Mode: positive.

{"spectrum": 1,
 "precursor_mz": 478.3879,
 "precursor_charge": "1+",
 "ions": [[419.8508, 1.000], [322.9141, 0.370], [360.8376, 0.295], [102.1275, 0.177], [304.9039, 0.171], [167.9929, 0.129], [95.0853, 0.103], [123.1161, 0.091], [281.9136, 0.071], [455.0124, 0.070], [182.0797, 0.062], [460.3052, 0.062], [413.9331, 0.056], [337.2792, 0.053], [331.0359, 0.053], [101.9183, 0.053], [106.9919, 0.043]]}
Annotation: Ion formula probably C29H52NO4+. This scan alone may not settle the call. Some main peaks are unassigned, so the spectrum may be mixed. Retention time: 77.3 min.

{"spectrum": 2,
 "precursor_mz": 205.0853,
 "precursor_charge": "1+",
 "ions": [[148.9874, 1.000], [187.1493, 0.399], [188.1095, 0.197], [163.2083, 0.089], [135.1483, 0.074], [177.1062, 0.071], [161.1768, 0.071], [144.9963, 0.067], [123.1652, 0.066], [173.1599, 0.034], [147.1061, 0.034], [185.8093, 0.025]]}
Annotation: Ion formula probably C12H13O3+. This scan alone may not settle the call. Some main peaks are unassigned, so the spectrum may be mixed. Retention time: 77.4 min.

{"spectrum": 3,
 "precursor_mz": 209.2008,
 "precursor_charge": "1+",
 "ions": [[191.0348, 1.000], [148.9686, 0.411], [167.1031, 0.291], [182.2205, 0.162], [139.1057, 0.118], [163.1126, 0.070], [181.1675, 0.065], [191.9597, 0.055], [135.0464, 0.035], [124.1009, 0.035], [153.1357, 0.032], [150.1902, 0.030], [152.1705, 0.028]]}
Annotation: Composition C13H25N2+; not identified further. This scan alone may not settle the call. Some main peaks are unassigned, so the spectrum may be mixed. Retention time: 77.6 min.

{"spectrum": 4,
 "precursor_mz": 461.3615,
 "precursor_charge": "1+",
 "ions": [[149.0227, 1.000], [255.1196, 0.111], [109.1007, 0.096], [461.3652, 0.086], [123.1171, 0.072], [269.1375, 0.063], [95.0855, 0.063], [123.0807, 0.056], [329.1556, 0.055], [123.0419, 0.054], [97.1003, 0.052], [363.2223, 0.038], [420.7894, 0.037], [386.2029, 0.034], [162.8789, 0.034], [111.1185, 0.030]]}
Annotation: Ion formula probably C29H49O4+. This scan alone may not settle the call. Retention time: 77.9 min.
Assigned peaks: m/z 461.3652 precursor; m/z 149.0227 C8H5O3+; m/z 123.1171 C9H15+; m/z 123.0807 C8H11O+; m/z 109.1007 C8H13+; m/z 97.1003 C7H13+; m/z 95.0855 C7H11+
Candidates for C29H48O4 [M+H]+, with the chance of each: 1-O-decyl 2-O-undecyl benzene-1,2-dicarboxylate, CCCCCCCCCCCOC(=O)c1ccccc1C(=O)OCCCCCCCCCC: 0.11; 1-O-decyl 2-O-(9-methyldecyl) benzene-1,2-dicarboxylate, CCCCCCCCCCOC(=O)c1ccccc1C(=O)OCCCCCCCCC(C)C: 0.04; 1-O-hexadecyl 2-O-(3-methylbutyl) benzene-1,2-dicarboxylate, CCCCCCCCCCCCCCCCOC(=O)c1ccccc1C(=O)OCCC(C)C: 0.03; something else: 0.82

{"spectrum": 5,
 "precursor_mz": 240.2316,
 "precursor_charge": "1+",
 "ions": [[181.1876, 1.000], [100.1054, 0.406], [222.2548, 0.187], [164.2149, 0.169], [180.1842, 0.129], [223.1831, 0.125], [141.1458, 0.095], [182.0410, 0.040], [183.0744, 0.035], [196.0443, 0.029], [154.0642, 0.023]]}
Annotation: Ion formula probably C15H30NO+. Some main peaks are unassigned, so the spectrum may be mixed. Retention time: 78.0 min.

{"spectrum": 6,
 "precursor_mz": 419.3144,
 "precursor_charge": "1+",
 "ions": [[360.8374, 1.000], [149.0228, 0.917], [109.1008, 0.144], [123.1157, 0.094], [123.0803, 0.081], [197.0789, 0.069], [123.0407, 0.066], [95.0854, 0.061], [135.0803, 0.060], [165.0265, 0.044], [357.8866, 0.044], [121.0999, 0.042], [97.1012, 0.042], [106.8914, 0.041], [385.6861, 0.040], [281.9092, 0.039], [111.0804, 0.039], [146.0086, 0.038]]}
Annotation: C26H43O4+; most likely C26H42O4 as [M+H]+. No structure assigned. Retention time: 78.3 min.
Assigned peaks: m/z 197.0789 C10H13O4+; m/z 149.0228 C8H5O3+; m/z 135.0803 C9H11O+; m/z 123.1157 C9H15+; m/z 123.0803 C8H11O+; m/z 121.0999 C9H13+; m/z 109.1008 C8H13+; m/z 97.1012 C7H13+; m/z 95.0854 C7H11+
Candidates for C26H42O4 [M+H]+, with the chance of each: Diisononyl phthalate, CC(C)CCCCCCOC(=O)c1ccccc1C(=O)OCCCCCCC(C)C: 0.30; Octyl decyl phthalate, CCCCCCCCCCOC(=O)c1ccccc1C(=O)OCCCCCCCC: 0.04; something else: 0.66

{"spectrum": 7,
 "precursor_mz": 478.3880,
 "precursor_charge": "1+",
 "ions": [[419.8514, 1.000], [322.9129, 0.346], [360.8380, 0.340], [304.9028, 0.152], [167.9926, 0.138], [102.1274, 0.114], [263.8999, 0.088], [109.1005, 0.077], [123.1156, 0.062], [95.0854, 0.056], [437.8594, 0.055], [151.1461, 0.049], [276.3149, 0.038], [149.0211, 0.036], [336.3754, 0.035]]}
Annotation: Ion formula probably C29H52NO4+. This scan alone may not settle the call. Some main peaks are unassigned, so the spectrum may be mixed. Retention time: 78.3 min.

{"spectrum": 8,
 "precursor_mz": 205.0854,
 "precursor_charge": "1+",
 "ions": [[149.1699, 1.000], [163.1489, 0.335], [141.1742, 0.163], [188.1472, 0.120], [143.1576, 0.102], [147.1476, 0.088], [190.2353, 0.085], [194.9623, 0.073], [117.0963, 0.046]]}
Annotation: Ion formula probably C12H13O3+. Some main peaks are unassigned, so the spectrum may be mixed. Retention time: 78.5 min.

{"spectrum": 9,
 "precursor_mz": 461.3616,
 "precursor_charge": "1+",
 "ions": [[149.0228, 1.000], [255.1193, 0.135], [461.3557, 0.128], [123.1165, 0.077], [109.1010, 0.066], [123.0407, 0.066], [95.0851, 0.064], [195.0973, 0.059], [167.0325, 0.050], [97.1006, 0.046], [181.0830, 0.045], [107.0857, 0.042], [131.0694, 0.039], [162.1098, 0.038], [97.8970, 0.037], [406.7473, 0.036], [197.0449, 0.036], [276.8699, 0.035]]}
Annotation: C29H49O4+; most likely C29H48O4 as [M+H]+. No structure assigned. Class: Benzene and substituted derivatives. This scan alone may not settle the call. Retention time: 78.9 min.
Assigned peaks: m/z 167.0325 C8H7O4+; m/z 149.0228 C8H5O3+; m/z 123.1165 C9H15+; m/z 109.1010 C8H13+; m/z 107.0857 C8H11+; m/z 97.1006 C7H13+; m/z 95.0851 C7H11+
Candidates for C29H48O4 [M+H]+, with the chance of each: 1-O-decyl 2-O-undecyl benzene-1,2-dicarboxylate, CCCCCCCCCCCOC(=O)c1ccccc1C(=O)OCCCCCCCCCC: 0.17; 2-henicosoxycarbonylbenzoic acid, CCCCCCCCCCCCCCCCCCCCCOC(=O)c1ccccc1C(=O)O: 0.13; something else: 0.70

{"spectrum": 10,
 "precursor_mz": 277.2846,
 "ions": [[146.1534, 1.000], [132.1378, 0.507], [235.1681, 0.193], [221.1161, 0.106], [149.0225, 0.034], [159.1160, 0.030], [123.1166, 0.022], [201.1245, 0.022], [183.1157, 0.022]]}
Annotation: Fragments with one fitting formula: 146.1534 C8H20NO+, 132.1378 C7H18NO+. Retention time: 79.0 min.

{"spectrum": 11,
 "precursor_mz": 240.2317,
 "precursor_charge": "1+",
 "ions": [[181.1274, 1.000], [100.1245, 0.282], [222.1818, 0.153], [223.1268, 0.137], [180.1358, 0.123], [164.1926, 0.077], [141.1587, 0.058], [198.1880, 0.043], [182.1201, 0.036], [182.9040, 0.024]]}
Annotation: Ion formula probably C15H30NO+. This scan alone may not settle the call. Some main peaks are unassigned, so the spectrum may be mixed. Retention time: 79.1 min.

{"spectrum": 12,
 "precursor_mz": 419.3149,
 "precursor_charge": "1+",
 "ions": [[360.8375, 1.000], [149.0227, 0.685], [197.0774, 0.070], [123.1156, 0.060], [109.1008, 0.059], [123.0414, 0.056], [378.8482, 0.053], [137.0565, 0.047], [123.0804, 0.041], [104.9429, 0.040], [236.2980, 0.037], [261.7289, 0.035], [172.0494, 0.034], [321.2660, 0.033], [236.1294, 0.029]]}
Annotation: C26H43O4+; most likely C26H42O4 as [M+H]+. No structure assigned. Retention time: 79.3 min.

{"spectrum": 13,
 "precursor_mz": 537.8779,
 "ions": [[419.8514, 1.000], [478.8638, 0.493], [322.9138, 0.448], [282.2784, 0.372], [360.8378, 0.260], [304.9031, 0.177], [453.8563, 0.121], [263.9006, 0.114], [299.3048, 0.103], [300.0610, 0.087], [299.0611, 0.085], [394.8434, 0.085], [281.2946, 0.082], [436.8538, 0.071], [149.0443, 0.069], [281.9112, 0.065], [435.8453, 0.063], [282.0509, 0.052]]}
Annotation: Likely inorganic or metal-containing ion. Retention time: 79.4 min.

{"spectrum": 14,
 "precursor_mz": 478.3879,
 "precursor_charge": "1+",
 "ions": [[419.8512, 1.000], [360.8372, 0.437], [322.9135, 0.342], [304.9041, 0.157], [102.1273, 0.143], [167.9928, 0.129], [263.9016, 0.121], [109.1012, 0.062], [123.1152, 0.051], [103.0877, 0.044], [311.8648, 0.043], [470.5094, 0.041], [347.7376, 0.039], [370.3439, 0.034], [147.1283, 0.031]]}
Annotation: Composition C29H52NO4+; not identified further. This scan alone may not settle the call. Some main peaks are unassigned, so the spectrum may be mixed. Retention time: 79.4 min.

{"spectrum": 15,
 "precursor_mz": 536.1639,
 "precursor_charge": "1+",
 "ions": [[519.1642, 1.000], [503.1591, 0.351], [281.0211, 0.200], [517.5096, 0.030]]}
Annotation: Likely siloxane background ion. This scan alone may not settle the call. Retention time: 79.5 min.

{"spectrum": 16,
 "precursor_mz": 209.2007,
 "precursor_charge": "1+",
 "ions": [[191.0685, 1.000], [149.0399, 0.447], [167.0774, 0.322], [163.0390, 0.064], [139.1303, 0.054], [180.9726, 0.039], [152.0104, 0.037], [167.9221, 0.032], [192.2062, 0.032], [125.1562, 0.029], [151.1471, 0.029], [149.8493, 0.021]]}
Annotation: Composition C13H25N2+; not identified further. This scan alone may not settle the call. Some main peaks are unassigned, so the spectrum may be mixed. Retention time: 79.8 min.

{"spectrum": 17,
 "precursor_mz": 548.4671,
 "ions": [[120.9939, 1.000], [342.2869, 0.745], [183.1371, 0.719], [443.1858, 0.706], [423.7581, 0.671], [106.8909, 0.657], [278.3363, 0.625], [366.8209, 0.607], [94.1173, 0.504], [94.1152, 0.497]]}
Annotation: Ion formula probably C34H62NO4+. This scan alone may not settle the call. Retention time: 79.9 min.

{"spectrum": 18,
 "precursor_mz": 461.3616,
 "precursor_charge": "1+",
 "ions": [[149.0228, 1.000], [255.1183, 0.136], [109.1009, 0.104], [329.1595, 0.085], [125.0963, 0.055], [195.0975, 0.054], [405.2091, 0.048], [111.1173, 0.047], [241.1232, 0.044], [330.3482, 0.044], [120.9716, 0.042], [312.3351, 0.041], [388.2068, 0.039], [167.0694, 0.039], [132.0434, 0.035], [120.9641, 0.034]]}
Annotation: Ion formula probably C29H49O4+. This scan alone may not settle the call. Retention time: 80.0 min.
Assigned peaks: m/z 241.1232 C16H17O2+; m/z 149.0228 C8H5O3+; m/z 125.0963 C8H13O+; m/z 111.1173 C8H15+; m/z 109.1009 C8H13+

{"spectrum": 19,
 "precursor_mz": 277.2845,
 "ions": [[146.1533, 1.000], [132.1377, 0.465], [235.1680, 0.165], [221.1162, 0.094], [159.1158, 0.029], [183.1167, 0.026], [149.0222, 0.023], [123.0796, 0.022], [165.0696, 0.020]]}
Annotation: Fragments with one fitting formula: 146.1533 C8H20NO+, 132.1377 C7H18NO+. Retention time: 80.1 min.

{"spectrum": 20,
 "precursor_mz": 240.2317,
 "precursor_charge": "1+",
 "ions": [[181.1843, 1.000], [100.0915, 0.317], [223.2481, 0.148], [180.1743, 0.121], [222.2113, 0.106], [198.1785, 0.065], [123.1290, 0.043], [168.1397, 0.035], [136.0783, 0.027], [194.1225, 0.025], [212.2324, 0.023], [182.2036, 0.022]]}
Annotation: Ion formula probably C15H30NO+. This scan alone may not settle the call. Retention time: 80.2 min.

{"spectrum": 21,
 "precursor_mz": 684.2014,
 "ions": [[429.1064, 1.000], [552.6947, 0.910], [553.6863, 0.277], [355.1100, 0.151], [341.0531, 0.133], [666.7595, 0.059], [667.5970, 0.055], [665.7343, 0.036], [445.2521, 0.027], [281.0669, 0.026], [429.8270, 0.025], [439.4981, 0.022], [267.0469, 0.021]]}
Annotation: Likely siloxane background ion. This scan alone may not settle the call. Retention time: 80.4 min.

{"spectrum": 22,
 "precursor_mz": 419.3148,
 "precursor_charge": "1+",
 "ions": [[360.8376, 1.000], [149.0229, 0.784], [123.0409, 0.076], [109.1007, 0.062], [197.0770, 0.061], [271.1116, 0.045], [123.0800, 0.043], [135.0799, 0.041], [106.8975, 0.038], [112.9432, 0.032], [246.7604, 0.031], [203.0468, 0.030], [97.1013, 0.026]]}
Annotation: C26H43O4+; most likely C26H42O4 as [M+H]+. No structure assigned. Retention time: 80.5 min.

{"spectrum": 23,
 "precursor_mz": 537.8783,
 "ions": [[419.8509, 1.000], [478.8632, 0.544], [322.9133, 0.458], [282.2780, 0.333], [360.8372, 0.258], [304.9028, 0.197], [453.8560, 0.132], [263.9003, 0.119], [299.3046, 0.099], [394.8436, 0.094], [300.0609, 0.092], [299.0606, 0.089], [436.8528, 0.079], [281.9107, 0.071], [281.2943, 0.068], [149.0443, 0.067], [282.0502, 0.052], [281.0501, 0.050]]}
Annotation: Likely inorganic or metal-containing ion. Retention time: 80.5 min.

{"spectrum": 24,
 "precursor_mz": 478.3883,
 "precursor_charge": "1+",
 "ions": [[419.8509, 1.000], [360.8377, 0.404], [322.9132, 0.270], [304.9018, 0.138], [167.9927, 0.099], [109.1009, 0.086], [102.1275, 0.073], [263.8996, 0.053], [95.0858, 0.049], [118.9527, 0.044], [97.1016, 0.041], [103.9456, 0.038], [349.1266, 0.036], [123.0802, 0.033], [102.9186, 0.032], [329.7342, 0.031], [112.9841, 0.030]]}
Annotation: Ion formula probably C29H52NO4+. This scan alone may not settle the call. Some main peaks are unassigned, so the spectrum may be mixed. Retention time: 80.5 min.

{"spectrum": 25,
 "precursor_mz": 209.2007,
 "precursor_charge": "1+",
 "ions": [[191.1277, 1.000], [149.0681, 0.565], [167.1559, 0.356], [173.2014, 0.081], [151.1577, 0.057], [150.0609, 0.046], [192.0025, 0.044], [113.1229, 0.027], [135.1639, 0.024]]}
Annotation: Composition C13H25N2+; not identified further. This scan alone may not settle the call. Some main peaks are unassigned, so the spectrum may be mixed. Retention time: 80.9 min.

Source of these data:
Organism: Homo sapiens
MS platform: LTQ Orbitrap Velos
Study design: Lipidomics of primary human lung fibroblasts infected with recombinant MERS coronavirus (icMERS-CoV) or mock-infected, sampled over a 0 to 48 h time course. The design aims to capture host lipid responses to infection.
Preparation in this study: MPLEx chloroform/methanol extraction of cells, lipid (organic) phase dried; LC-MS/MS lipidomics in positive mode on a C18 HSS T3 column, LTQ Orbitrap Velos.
This injection: time: 0 h; treatment: mock infection (control); method: lipidomics LC-MS/MS, HSST3 column, positive mode; material: primary lung fibroblasts
Project: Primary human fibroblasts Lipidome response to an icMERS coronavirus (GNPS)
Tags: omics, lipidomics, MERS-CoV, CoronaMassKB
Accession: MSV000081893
